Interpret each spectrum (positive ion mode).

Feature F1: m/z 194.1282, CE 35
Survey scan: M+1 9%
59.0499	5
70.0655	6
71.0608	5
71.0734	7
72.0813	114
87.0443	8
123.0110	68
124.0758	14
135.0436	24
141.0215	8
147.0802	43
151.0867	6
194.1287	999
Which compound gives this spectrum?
Fragments with one fitting formula: 72.0813 C4H10N+, 70.0655 C4H8N+. Retention 6.4 min.

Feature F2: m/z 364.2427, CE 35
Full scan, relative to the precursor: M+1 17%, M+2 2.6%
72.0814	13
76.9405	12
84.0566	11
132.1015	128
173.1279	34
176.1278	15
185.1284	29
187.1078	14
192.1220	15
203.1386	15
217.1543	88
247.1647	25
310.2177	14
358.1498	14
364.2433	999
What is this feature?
Tentative formulas, best first: C16H34N3O6+ (84% of fragment height). If right, neutral C16H33N3O6, [M+H]+. Assuming C16H34N3O6+: main product ions: 217.1543 C10H21N2O3+, 132.1015 C6H14NO2+. Retention 11.1 min.

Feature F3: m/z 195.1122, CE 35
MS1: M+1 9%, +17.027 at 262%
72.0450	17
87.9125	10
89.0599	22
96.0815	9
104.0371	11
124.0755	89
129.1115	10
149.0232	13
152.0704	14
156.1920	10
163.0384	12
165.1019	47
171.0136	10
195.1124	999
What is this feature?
Best ion formula, uncertain: C10H15N2O2+. Estimated probability 0.56. Retention 4.9 min.

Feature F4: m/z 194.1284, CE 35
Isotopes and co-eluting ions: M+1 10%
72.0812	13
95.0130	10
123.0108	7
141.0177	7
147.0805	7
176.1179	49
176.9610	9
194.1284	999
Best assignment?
Tentative formulas, best first: C10H16N3O+ (54% of fragment height). If right, neutral C10H15N3O, [M+H]+. Assuming C10H16N3O+: fragments: 176.1179 C10H14N3+, 72.0812 C4H10N+. Precursor loses H2O to 176.1179. Retention 10.2 min.

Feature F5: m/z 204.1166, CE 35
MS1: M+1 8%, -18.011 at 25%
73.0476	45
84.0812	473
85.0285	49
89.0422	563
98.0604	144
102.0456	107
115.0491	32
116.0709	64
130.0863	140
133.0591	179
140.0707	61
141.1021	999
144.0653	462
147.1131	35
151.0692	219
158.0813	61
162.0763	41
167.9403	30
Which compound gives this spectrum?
Fragments with one fitting formula: 84.0812 C5H10N+. Retention 7.6 min.

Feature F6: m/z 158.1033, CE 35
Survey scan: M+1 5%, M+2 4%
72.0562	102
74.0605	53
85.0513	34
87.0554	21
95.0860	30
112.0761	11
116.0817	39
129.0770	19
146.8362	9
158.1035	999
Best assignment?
Tentative formulas, best first: C5H12N5O+ (76% of fragment height). Fragments with one fitting formula: 87.0554 C3H7N2O+. Retention 14.2 min.

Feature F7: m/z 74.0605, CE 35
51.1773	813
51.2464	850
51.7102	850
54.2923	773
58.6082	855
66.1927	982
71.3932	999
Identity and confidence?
Best ion formula, uncertain: C3H8NO+. May be an in-source fragment. Some main peaks are unassigned, so the spectrum may be mixed. Retention 22.8 min.

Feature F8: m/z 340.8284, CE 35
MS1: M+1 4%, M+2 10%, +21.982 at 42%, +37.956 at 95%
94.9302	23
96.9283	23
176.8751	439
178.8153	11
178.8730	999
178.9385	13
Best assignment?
Reads as inorganic or metal-containing ion. Estimated probability 0.80. Retention 17.3 min.

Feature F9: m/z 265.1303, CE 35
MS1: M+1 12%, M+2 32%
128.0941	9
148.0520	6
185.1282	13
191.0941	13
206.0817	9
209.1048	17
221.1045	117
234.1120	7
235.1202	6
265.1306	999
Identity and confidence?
Tentative formulas, best first: C11H22ClN2O3+ (100% of fragment height); C10H22N2O4P+ (100% of fragment height). Retention 10.9 min.

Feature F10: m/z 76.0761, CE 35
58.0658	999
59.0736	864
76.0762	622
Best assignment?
[M+H]+ of C3H9NO, probably Trimethylamine N-oxide, C[N+](C)(C)[O-]. Estimated probability 0.90. Retention 4.9 min.
Ranked candidates for C3H9NO [M+H]+: 0.90 Trimethylamine N-oxide, C[N+](C)(C)[O-]; 0.10 none of these

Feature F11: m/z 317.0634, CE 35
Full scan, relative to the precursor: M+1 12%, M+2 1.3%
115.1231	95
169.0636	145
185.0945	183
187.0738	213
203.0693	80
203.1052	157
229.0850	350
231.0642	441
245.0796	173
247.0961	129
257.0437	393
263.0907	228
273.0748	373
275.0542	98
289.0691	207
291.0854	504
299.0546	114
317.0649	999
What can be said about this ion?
Precursor loses CO to 289.0691, CO2 to 273.0748, C2H4O2 to 257.0437, C3H2O3 to 231.0642. Fragments with one fitting formula: 115.1231 C6H15N2+. Retention 7.9 min.

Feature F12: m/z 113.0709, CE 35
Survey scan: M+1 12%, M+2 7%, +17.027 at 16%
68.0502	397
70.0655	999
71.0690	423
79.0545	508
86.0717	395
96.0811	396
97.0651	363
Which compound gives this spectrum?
Composition C5H9N2O+; not identified further. May be an in-source fragment. Some main peaks are unassigned, so the spectrum may be mixed. Retention 8.3 min.

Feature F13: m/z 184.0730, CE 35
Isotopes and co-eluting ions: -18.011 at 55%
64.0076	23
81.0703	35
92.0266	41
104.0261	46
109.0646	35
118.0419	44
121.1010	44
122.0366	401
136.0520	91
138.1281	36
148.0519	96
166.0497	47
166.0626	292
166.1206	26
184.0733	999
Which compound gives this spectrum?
Tentative formulas, best first: C5H15NO4P+ (74% of fragment height); C6H15ClNO3+ (74% of fragment height). If right, neutral C5H14NO4P, [M+H]+. Precursor loses H2O to 166.0626, 2 H2O to 148.0519. Retention 3.9 min.

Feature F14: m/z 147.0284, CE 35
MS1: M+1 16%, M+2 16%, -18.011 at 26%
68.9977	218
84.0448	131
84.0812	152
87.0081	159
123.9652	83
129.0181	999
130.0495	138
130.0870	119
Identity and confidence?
Precursor loses H2O to 129.0181, C2H4O2 to 87.0081. Fragments with one fitting formula: 87.0081 C3H3O3+, 84.0448 C4H6NO+. Retention 10.9 min.

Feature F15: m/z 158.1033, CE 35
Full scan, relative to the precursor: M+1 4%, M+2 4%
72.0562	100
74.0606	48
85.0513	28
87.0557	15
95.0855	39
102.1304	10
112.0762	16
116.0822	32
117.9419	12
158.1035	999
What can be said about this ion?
Fragments with one fitting formula: 87.0557 C3H7N2O+. Retention 14.6 min.

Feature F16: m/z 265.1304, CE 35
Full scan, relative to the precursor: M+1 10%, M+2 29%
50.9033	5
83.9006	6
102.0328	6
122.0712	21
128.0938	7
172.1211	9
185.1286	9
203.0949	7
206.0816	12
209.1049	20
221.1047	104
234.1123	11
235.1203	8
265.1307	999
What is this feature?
Tentative formulas, best first: C11H22ClN2O3+ (90% of fragment height); C10H22N2O4P+ (90% of fragment height). Retention 10.5 min.

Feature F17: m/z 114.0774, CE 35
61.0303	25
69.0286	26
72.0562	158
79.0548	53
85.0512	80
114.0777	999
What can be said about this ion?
C3H8N5+; most likely C3H7N5 as [M+H]+. No structure assigned. Estimated probability 0.79. The spectrum may be mixed. Retention 19.0 min.

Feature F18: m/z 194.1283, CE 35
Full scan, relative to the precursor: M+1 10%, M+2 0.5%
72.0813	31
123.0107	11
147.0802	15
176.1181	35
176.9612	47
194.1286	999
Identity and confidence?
Precursor loses H2O to 176.1181. Fragments with one fitting formula: 72.0813 C4H10N+. Retention 10.6 min.

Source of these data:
Species: Mus musculus
MS platform: Thermo Q Exactive Orbitrap
Preparation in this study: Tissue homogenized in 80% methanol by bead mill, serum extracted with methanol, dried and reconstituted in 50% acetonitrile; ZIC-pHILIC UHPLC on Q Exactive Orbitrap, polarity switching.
Treatment: 13C-glucose infusion of dam for 3 hours
Health: diabetic pregnancy (hyperglycemic)
Genotype: Akita diabetic dam
Time: embryonic day 18
Material: maternal serum
Study: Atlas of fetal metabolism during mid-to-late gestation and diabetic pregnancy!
